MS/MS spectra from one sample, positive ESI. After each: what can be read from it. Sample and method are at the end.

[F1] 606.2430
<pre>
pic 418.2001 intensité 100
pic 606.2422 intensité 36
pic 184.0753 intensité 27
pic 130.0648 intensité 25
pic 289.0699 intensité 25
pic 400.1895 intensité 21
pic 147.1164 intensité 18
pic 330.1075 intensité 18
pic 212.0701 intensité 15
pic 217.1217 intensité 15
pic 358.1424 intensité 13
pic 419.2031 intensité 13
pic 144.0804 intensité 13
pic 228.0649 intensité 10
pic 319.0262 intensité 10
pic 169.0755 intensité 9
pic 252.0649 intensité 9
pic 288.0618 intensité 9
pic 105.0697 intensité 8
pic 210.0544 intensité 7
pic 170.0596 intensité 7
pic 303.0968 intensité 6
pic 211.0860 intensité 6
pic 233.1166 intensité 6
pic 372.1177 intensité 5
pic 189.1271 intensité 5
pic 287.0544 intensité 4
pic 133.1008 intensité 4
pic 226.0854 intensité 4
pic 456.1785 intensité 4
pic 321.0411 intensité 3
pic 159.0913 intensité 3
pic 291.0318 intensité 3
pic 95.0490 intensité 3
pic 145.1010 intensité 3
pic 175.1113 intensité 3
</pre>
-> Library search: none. Tentative formulas, best first: C32H36N3O9+ (100% of fragment height). Fragments with one fitting formula: 147.1164 C11H15+, 144.0804 C10H10N+, 130.0648 C9H8N+, 105.0697 C8H9+. Often a marker: 130.0648 (indole methylene); isomers are possible. Retention time: 4.3 min.

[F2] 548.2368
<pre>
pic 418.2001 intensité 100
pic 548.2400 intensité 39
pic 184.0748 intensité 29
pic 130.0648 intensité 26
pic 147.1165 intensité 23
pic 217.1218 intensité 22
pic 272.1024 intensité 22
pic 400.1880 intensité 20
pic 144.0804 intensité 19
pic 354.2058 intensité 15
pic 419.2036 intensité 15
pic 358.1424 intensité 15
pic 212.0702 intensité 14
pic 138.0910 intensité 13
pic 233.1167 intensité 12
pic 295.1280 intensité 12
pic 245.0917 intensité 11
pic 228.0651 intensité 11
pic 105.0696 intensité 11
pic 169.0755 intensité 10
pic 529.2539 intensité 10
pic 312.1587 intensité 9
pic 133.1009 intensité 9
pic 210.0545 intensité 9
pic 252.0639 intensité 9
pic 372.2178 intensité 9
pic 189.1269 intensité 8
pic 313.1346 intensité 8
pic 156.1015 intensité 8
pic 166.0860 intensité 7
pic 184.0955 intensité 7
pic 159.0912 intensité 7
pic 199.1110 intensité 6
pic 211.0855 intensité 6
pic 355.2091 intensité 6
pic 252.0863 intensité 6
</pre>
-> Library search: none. No formula scored well. Fragments with one fitting formula: 159.0912 C10H11N2+, 156.1015 C8H14NO2+, 147.1165 C11H15+, 144.0804 C10H10N+, 138.0910 C8H12NO+, 130.0648 C9H8N+, 105.0696 C8H9+. Often a marker: 130.0648 (indole methylene); isomers are possible. Retention time: 4.4 min.

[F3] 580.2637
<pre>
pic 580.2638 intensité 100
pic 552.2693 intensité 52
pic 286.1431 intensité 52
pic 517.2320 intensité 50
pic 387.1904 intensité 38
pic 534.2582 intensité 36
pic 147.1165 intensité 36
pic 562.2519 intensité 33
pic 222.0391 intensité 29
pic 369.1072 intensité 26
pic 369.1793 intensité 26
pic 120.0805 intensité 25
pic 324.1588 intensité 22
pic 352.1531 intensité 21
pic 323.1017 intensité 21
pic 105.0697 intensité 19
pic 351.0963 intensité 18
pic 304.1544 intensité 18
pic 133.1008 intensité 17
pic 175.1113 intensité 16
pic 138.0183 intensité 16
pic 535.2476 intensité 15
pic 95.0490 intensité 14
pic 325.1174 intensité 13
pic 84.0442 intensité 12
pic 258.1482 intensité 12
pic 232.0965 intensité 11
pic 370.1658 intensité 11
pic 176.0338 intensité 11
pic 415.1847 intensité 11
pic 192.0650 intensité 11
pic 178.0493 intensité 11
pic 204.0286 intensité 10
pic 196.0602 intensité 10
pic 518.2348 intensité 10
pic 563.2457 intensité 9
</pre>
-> Likely formula C31H37N3O8 ([M+H]+, ion C31H38N3O8+). Confidence 0.84. Retention time: 4.3 min.
Assigned peaks: 580.2638 C31H38N3O8+ (precursor); 562.2519 C31H36N3O7+ (H2O lost); 552.2693 C30H38N3O7+ (CO lost); 534.2582 C30H36N3O6+ (CH2O2 lost); 517.2320 C30H33N2O6+ (CH5NO2 lost); 415.1847 C22H27N2O6+ (C9H11NO2 lost); 387.1904 C21H27N2O5+ (C10H11NO3 lost); 370.1658 C24H22N2O2+•; 369.1793 C21H25N2O4+; 369.1072 C19H17N2O6+; 352.1531 C21H22NO4+; 351.0963 C19H15N2O5+; 325.1174 C18H17N2O4+; 324.1588 C20H22NO3+; 323.1017 C18H15N2O4+; 304.1544 C17H22NO4+; 286.1431 C17H20NO3+; 258.1482 C16H20NO2+; 232.0965 C13H14NO3+; 222.0391 C10H8NO5+; 204.0286 C10H6NO4+; 196.0602 C9H10NO4+; 192.0650 C10H10NO3+; 178.0493 C9H8NO3+; 176.0338 C9H6NO3+; 175.1113 C12H15O+; 147.1165 C11H15+; 138.0183 C6H4NO3+; 120.0805 C8H10N+; 105.0697 C8H9+; 95.0490 C6H7O+; 84.0442 C4H6NO+

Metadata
Organism or sample type: Alternaria
Instrument: Q Exactive
Study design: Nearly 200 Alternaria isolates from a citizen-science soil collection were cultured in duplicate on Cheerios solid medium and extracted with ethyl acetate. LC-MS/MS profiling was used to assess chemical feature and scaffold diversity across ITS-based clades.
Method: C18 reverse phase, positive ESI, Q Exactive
Material: fungal culture extract
Time: 3 weeks
Extract: ethyl acetate
Dataset: Chemical and Genetic Fungal Diversity
